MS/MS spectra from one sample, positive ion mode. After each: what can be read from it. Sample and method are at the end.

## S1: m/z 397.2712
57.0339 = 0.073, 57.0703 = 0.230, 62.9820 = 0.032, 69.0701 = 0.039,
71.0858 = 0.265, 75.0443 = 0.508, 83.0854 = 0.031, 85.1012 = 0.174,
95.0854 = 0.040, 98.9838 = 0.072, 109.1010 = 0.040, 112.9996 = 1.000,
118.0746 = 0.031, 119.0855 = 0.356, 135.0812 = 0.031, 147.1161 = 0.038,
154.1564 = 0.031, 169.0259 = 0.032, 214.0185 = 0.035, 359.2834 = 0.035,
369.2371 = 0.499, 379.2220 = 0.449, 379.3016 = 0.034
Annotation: Likely formula C19H41O6P ([M+H]+, ion C19H42O6P+). Class: Glycerophospholipids. Retention 406 s.
Annotated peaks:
- 57.0339 = C3H5O+
- 57.0703 = C4H9+
- 71.0858 = C5H11+
- 75.0443 = C3H7O2+
- 85.1012 = C6H13+
- 98.9838 = H4O4P+
- 112.9996 = CH6O4P+
- 119.0855 = C9H11+
Candidates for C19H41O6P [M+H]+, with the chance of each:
- CCCCCCCCCCCCCCCOCC(O)COP(=O)(O)OC (in silico), p=13%
- none of these, p=87%

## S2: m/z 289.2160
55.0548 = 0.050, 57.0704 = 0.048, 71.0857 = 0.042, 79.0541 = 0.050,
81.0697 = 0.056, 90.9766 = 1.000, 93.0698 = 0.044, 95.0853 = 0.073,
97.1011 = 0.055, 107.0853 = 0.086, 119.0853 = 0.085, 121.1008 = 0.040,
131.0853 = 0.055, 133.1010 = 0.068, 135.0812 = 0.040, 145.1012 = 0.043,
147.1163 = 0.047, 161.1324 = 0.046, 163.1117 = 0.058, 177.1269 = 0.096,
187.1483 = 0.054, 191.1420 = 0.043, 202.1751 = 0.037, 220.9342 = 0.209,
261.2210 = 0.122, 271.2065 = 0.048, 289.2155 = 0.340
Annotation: Ion formula C19H29O2+; adduct and structure open. This scan alone may not settle the call. Much of the strong signal is not assigned to this ion. Retention 429 s.

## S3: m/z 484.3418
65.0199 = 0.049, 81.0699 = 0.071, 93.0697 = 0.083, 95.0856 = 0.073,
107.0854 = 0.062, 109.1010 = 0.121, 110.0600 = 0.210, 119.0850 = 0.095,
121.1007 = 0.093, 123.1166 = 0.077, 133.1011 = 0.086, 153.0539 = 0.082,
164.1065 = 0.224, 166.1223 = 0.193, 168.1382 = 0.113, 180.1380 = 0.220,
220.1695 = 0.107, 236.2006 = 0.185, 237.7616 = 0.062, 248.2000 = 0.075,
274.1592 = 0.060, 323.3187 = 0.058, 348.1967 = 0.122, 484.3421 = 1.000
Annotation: Likely formula C30H45NO4 ([M+H]+, ion C30H46NO4+). Class: Prenol lipids. Retention 448 s.
Annotated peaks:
- 81.0699 = C6H9+
- 93.0697 = C7H9+
- 95.0856 = C7H11+
- 107.0854 = C8H11+
- 109.1010 = C8H13+
- 110.0600 = C6H8NO+
- 119.0850 = C9H11+
- 121.1007 = C9H13+
- 123.1166 = C9H15+
- 133.1011 = C10H13+
- 153.0539 = C8H9O3+
- 164.1065 = C10H14NO+
- 166.1223 = C10H16NO+
- 168.1382 = C10H18NO+
- 180.1380 = C11H18NO+
- 220.1695 = C14H22NO+
- 236.2006 = C15H26NO+
- 248.2000 = C16H26NO+
- 484.3421 = C30H46NO4+ (precursor)
Candidates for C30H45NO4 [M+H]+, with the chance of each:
- CC(=CCCC1=CCN(CCC(C)C)C1=O)CCC=C(C)CCCC(C)C=C1OC(=O)C(C)=C1O, p=44%
- Sarcotrine D, CC(=CC=CC(C)CCC=C(C)CC1OC(=O)C(C)=C1O)CCCC1=CC(=O)N(CCC(C)C)C1, p=8%
- Sarcotrine C, CCC(C)CN1CC=C(CCCC(C)=CC=CC(C)CCC=C(C)CC2OC(=O)C(C)=C2O)C1=O, p=4%
- none of these, p=44%

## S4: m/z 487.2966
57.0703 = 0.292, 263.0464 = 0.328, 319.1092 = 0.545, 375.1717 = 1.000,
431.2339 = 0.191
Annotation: [M+H]+ of C29H43O4P; best candidate, uncertain: CC(C)(C)c1cc2c(c(C(C)(C)C)c1)OP(=O)(O)Oc1c(cc(C(C)(C)C)cc1C(C)(C)C)C2. Class: Organic phosphoric acids and derivatives. Retention 437 s.
Annotated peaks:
- 57.0703 = C4H9+
- 263.0464 = C13H12O4P+
- 319.1092 = C17H20O4P+
- 375.1717 = C21H28O4P+
- 431.2339 = C25H36O4P+ (loss of C4H8)
Candidates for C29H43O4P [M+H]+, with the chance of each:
- CC(C)(C)c1cc2c(c(C(C)(C)C)c1)OP(=O)(O)Oc1c(cc(C(C)(C)C)cc1C(C)(C)C)C2, p=54%
- CC(C)(C)c1ccc2c(C(C)(C)C)c1Cc1c(C(C)(C)C)ccc(c1C(C)(C)C)OP(=O)(O)O2, p=4%
- COP1(=O)Oc2c(cc(C(C)(C)C)cc2C(C)(C)C)-c2cc(C(C)(C)C)cc(C(C)(C)C)c2O1, p=4%
- CC(C)(C)c1cc2c(c(C(C)(C)C)c1)Cc1c(cc(C(C)(C)C)cc1C(C)(C)C)OP(=O)(O)O2, p=4%
- none of these, p=34%

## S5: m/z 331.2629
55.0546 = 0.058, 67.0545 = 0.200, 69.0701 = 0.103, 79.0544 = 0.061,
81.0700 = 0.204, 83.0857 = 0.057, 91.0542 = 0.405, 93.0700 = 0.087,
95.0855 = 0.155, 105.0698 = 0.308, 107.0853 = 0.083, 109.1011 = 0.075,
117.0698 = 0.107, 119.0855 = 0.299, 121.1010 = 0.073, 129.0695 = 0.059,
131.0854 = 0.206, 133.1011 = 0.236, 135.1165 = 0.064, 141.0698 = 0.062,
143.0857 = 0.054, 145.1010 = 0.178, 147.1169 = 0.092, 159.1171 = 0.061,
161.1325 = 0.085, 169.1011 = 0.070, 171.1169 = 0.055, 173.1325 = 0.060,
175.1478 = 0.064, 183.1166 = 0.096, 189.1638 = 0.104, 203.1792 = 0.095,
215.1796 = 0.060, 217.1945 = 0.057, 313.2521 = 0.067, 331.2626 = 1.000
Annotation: Likely formula C22H34O2 ([M+H]+, ion C22H35O2+). Class: Fatty Acyls. Retention 416 s.
Annotated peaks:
- 55.0546 = C4H7+
- 67.0545 = C5H7+
- 69.0701 = C5H9+
- 79.0544 = C6H7+
- 81.0700 = C6H9+
- 83.0857 = C6H11+
- 91.0542 = C7H7+
- 93.0700 = C7H9+
- 95.0855 = C7H11+
- 105.0698 = C8H9+
- 107.0853 = C8H11+
- 109.1011 = C8H13+
- 117.0698 = C9H9+
- 119.0855 = C9H11+
- 121.1010 = C9H13+
- 129.0695 = C10H9+
- 131.0854 = C10H11+
- 133.1011 = C10H13+
- 135.1165 = C10H15+
- 141.0698 = C11H9+
- 143.0857 = C11H11+
- 145.1010 = C11H13+
- 147.1169 = C11H15+
- 159.1171 = C12H15+
- 161.1325 = C12H17+
- 169.1011 = C13H13+
- 171.1169 = C13H15+
- 173.1325 = C13H17+
- 175.1478 = C13H19+
- 189.1638 = C14H21+
- 203.1792 = C15H23+
- 215.1796 = C16H23+
- 217.1945 = C16H25+
- 313.2521 = C22H33O+ (loss of H2O)
- 331.2626 = C22H35O2+ (precursor)

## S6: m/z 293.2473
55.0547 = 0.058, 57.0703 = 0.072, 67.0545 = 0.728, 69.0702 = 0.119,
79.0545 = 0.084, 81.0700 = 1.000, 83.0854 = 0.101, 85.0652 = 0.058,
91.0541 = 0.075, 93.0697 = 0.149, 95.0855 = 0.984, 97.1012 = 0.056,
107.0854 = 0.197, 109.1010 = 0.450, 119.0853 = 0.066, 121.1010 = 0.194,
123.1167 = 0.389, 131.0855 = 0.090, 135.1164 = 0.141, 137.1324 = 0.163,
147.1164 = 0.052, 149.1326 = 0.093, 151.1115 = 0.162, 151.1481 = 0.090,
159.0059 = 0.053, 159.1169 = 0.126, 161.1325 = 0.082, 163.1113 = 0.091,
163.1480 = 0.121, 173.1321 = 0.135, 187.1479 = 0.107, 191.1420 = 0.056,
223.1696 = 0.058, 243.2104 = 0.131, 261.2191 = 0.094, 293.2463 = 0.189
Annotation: A weak lead: FA 18:3 methyl ester, C19H32O2, [M+H]+. Retention 439 s.
Annotated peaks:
- 55.0547 = C4H7+
- 57.0703 = C4H9+
- 67.0545 = C5H7+
- 69.0702 = C5H9+
- 79.0545 = C6H7+
- 81.0700 = C6H9+
- 83.0854 = C6H11+
- 85.0652 = C5H9O+
- 91.0541 = C7H7+
- 93.0697 = C7H9+
- 95.0855 = C7H11+
- 97.1012 = C7H13+
- 107.0854 = C8H11+
- 109.1010 = C8H13+
- 119.0853 = C9H11+
- 121.1010 = C9H13+
- 123.1167 = C9H15+
- 131.0855 = C10H11+
- 135.1164 = C10H15+
- 137.1324 = C10H17+
- 147.1164 = C11H15+
- 149.1326 = C11H17+
- 151.1115 = C10H15O+
- 151.1481 = C11H19+
- 159.1169 = C12H15+
- 161.1325 = C12H17+
- 163.1113 = C11H15O+
- 163.1480 = C12H19+
- 191.1420 = C13H19O+
- 223.1696 = C14H23O2+ (loss of C5H10)
- 243.2104 = C18H27+ (loss of CH6O2)
- 293.2463 = C19H33O2+ (precursor)

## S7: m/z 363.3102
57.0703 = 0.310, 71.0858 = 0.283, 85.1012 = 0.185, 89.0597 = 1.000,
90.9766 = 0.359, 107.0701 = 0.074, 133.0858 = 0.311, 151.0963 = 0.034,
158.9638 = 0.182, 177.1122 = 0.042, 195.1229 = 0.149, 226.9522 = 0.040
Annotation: Tentatively 3,6,9,12-Tetraoxatetracosan-1-ol, CCCCCCCCCCCCOCCOCCOCCOCCO or a related isomer (C20H42O5, [M+H]+). Class: Organooxygen compounds. Retention 430 s.
Annotated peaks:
- 57.0703 = C4H9+
- 71.0858 = C5H11+
- 85.1012 = C6H13+
- 107.0701 = C4H11O3+
- 195.1229 = C8H19O5+
Candidates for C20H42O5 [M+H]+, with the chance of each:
- 3,6,9,12-Tetraoxatetracosan-1-ol, CCCCCCCCCCCCOCCOCCOCCOCCO, p=60%
- 2-[2-[2-[2-(3-methylundecoxy)ethoxy]ethoxy]ethoxy]ethanol, CCCCCCCCC(C)CCOCCOCCOCCOCCO, p=4%
- 2-[2-[2-[2-(5-methylundecoxy)ethoxy]ethoxy]ethoxy]ethanol, CCCCCCC(C)CCCCOCCOCCOCCOCCO, p=3%
- none of these, p=33%

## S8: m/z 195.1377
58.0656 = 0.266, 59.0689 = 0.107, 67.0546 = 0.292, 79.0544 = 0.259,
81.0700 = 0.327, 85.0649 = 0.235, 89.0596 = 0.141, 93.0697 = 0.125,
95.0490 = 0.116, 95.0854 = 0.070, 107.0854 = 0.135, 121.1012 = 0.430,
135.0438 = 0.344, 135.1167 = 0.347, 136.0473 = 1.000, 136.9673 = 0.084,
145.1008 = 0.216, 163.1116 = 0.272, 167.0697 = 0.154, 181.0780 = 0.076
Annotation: Ion formula C12H19O2+; adduct and structure open. Retention 448 s.
Annotated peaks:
- 67.0546 = C5H7+
- 79.0544 = C6H7+
- 81.0700 = C6H9+
- 85.0649 = C5H9O+
- 93.0697 = C7H9+
- 95.0490 = C6H7O+
- 95.0854 = C7H11+
- 107.0854 = C8H11+ (loss of C4H8O2)
- 121.1012 = C9H13+ (loss of C3H6O2)
- 135.1167 = C10H15+ (loss of C2H4O2)
- 145.1008 = C11H13+ (loss of CH6O2)
- 163.1116 = C11H15O+ (loss of CH4O)
Candidates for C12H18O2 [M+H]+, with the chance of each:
- C=C(C)C1CC=C(C)C(OC(C)=O)C1, p=6%
- O=C(O)CC1CC2CC1C1CCCC21, p=3%
- O=C1CC2CC3CCCCC3CC2O1, p=3%
- none of these, p=88%

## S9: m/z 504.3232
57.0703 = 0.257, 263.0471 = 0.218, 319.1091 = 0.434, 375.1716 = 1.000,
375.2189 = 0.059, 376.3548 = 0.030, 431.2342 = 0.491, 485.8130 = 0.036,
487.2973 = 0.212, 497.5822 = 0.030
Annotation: [M+NH4]+ of C29H43O4P; best candidate, uncertain: CC(C)(C)c1cc2c(c(C(C)(C)C)c1)OP(=O)(O)Oc1c(cc(C(C)(C)C)cc1C(C)(C)C)C2. Retention 434 s.
Annotated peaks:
- 57.0703 = C4H9+
- 263.0471 = C13H12O4P+
- 319.1091 = C17H20O4P+
- 375.1716 = C21H28O4P+
- 431.2342 = C25H36O4P+ (loss of C4H11N)
- 487.2973 = C29H44O4P+ (loss of NH3)
Candidates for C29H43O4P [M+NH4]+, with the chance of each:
- CC(C)(C)c1cc2c(c(C(C)(C)C)c1)OP(=O)(O)Oc1c(cc(C(C)(C)C)cc1C(C)(C)C)C2, p=62%
- none of these, p=38%

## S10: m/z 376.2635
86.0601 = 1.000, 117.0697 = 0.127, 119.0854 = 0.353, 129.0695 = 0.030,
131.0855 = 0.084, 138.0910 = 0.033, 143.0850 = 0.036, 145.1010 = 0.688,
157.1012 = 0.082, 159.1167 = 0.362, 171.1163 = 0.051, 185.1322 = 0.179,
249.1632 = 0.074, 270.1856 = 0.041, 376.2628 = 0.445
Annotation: Best ion formula, uncertain: C26H34NO+. Retention 440 s.
Annotated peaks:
- 86.0601 = C4H8NO+
- 117.0697 = C9H9+
- 119.0854 = C9H11+
- 131.0855 = C10H11+
- 145.1010 = C11H13+
- 157.1012 = C12H13+
- 159.1167 = C12H15+
- 171.1163 = C13H15+
- 185.1322 = C14H17+
- 249.1632 = C19H21+
- 270.1856 = C18H24NO+
- 376.2628 = C26H34NO+ (precursor)

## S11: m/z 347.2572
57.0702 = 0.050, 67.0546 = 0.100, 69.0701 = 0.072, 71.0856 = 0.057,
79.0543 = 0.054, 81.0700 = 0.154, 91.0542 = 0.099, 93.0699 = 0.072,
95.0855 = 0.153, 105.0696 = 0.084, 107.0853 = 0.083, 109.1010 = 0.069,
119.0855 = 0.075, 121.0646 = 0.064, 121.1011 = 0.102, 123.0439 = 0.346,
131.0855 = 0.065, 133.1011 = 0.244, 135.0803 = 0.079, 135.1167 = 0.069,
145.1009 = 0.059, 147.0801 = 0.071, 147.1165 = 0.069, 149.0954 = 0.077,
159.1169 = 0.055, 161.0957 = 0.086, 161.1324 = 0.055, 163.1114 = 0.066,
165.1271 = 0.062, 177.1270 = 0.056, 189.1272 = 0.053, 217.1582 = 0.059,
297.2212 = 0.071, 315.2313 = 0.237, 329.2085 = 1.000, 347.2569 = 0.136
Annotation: Best ion formula, uncertain: C22H35O3+. This scan alone may not settle the call. Retention 408 s.
Annotated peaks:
- 57.0702 = C4H9+
- 67.0546 = C5H7+
- 69.0701 = C5H9+
- 71.0856 = C5H11+
- 79.0543 = C6H7+
- 81.0700 = C6H9+
- 91.0542 = C7H7+
- 93.0699 = C7H9+
- 95.0855 = C7H11+
- 105.0696 = C8H9+
- 107.0853 = C8H11+
- 109.1010 = C8H13+
- 119.0855 = C9H11+
- 121.0646 = C8H9O+
- 121.1011 = C9H13+
- 123.0439 = C7H7O2+
- 131.0855 = C10H11+
- 133.1011 = C10H13+
- 135.0803 = C9H11O+
- 135.1167 = C10H15+
- 145.1009 = C11H13+
- 147.0801 = C10H11O+
- 147.1165 = C11H15+
- 149.0954 = C10H13O+
- 159.1169 = C12H15+
- 161.0957 = C11H13O+
- 161.1324 = C12H17+
- 163.1114 = C11H15O+
- 165.1271 = C11H17O+
- 177.1270 = C12H17O+
- 189.1272 = C13H17O+
- 217.1582 = C15H21O+
- 297.2212 = C21H29O+ (loss of CH6O2)
- 315.2313 = C21H31O2+ (loss of CH4O)
- 347.2569 = C22H35O3+ (precursor)

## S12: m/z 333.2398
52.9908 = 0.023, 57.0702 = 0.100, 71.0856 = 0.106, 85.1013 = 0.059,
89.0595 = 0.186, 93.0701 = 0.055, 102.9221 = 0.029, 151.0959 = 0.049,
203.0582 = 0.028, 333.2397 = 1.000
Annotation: A weak lead: FA 18:2;O methyl ester, C19H34O3, [M+Na]+. Another ion of the same compound would help confirm this. Retention 439 s.
Annotated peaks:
- 57.0702 = C4H9+
- 71.0856 = C5H11+
- 85.1013 = C6H13+
- 93.0701 = C7H9+
- 333.2397 = C19H34NaO3+ (precursor)

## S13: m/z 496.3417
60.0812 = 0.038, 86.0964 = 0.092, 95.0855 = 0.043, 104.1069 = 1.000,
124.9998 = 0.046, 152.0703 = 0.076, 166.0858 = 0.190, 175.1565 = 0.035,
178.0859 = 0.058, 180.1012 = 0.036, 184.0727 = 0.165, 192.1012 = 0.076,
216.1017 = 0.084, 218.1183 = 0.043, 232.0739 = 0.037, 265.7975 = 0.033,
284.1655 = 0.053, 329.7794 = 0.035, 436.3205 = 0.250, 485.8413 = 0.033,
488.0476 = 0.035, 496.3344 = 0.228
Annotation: Best ion formula, uncertain: C31H46NO4+. Retention 407 s.
Annotated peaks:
- 86.0964 = C5H12N+
- 95.0855 = C7H11+
- 104.1069 = C5H14NO+
- 152.0703 = C8H10NO2+
- 166.0858 = C9H12NO2+
- 178.0859 = C10H12NO2+
- 184.0727 = C9H12O4+•
- 192.1012 = C11H14NO2+
- 216.1017 = C13H14NO2+
- 218.1183 = C13H16NO2+
- 436.3205 = C29H42NO2+ (loss of C2H4O2)

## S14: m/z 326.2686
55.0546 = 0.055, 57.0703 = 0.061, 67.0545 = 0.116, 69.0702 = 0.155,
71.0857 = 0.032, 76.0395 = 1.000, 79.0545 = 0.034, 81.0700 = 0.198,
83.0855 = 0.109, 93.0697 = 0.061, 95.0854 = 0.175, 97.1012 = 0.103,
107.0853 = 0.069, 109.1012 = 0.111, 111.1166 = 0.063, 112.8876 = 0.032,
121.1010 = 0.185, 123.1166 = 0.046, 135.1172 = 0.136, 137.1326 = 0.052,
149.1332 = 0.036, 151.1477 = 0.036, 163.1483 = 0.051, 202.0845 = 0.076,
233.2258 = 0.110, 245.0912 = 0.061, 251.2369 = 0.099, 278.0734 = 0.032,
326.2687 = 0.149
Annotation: Likely the lipid FA 17:1 amide of glycine (C19H35NO3, [M+H]+). Retention 425 s.
Annotated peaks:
- 55.0546 = C4H7+
- 57.0703 = C4H9+
- 67.0545 = C5H7+
- 69.0702 = C5H9+
- 76.0395 = C2H6NO2+
- 81.0700 = C6H9+
- 83.0855 = C6H11+
- 93.0697 = C7H9+
- 95.0854 = C7H11+
- 97.1012 = C7H13+
- 107.0853 = C8H11+
- 109.1012 = C8H13+
- 111.1166 = C8H15+
- 121.1010 = C9H13+
- 123.1166 = C9H15+
- 135.1172 = C10H15+
- 137.1326 = C10H17+
- 163.1483 = C12H19+
- 233.2258 = C17H29+ (loss of C2H7NO3)
- 251.2369 = C17H31O+ (loss of C2H5NO2)
- 326.2687 = C19H36NO3+ (precursor)

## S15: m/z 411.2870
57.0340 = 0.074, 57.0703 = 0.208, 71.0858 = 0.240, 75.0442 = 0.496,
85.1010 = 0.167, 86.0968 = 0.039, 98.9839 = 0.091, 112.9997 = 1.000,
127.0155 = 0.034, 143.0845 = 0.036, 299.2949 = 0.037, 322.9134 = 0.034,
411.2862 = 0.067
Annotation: Tentatively mlpa(O-16:0), CCCCCCCCCCCCCCCCOCC(O)COP(=O)(O)OC or a related isomer (C20H43O6P, [M+H]+). Class: Glycerophospholipids. Retention 434 s.
Annotated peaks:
- 57.0340 = C3H5O+
- 57.0703 = C4H9+
- 71.0858 = C5H11+
- 75.0442 = C3H7O2+
- 85.1010 = C6H13+
- 98.9839 = H4O4P+
- 112.9997 = CH6O4P+
- 411.2862 = C20H44O6P+ (precursor)
Candidates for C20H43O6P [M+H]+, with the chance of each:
- mlpa(O-16:0), CCCCCCCCCCCCCCCCOCC(O)COP(=O)(O)OC, p=63%
- none of these, p=37%

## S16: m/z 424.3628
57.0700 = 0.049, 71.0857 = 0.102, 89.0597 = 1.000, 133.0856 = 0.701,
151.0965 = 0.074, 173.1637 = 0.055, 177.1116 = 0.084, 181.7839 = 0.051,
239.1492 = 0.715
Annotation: [M+NH4]+ of C22H46O6; probably Laureth-5, CCCCCCCCCCCCOCCOCCOCCOCCOCCO or a near isomer. Class: Organooxygen compounds. Retention 405 s.
Annotated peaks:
- 57.0700 = C4H9+
- 71.0857 = C5H11+
- 151.0965 = C6H15O4+
- 239.1492 = C10H23O6+
Candidates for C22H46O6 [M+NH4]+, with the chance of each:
- Laureth-5, CCCCCCCCCCCCOCCOCCOCCOCCOCCO, p=48%
- CCCCCCCCCCC(C)OCCOCCOCCOCCOCCO, p=17%
- CCCCCCCCCC(CC)OCCOCCOCCOCCOCCO, p=9%
- CCCCCCCC(CCCC)OCCOCCOCCOCCOCCO, p=4%
- none of these, p=22%

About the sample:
Source given for the study: environmental samples
MS platform: Q Exactive
Method: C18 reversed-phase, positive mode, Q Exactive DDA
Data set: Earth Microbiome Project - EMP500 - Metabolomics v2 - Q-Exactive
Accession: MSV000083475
